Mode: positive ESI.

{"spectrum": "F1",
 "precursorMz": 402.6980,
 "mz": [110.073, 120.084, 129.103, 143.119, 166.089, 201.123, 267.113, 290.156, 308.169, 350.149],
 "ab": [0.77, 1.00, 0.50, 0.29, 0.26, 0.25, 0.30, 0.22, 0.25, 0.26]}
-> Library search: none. No formula scored well. By mass alone: 143.119 C7H15N2O+, 129.103 C6H13N2O+. Retention time: 3.1 min.

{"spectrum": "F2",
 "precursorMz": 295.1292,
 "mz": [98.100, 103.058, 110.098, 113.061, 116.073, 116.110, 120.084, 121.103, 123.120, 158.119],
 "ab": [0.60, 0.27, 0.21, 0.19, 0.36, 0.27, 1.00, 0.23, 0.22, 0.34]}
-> Ion formula probably C14H19N2O5+. A better scan would help confirm this. Much of the strong signal is not assigned to this ion. Retention time: 0.6 min.

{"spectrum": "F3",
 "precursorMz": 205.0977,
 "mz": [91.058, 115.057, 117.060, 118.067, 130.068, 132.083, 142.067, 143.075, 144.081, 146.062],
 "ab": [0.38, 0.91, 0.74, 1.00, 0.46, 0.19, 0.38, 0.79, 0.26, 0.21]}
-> Ion formula probably C11H13N2O2+. A better scan would help confirm this. Much of the strong signal is not assigned to this ion. Retention time: 0.6 min.

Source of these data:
Species: Homo sapiens
Instrument: maXis
Study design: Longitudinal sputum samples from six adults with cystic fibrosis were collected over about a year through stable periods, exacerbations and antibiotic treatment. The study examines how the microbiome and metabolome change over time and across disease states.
Run details: clinical group: cystic fibrosis; method: Bruker maXis Impact II, C18 reversed-phase LC-MS/MS; material: sputum; extract: ethyl acetate and methanol
Project: Longitudinal CF Sputum Samples
Keywords: Cystic Fibrosis
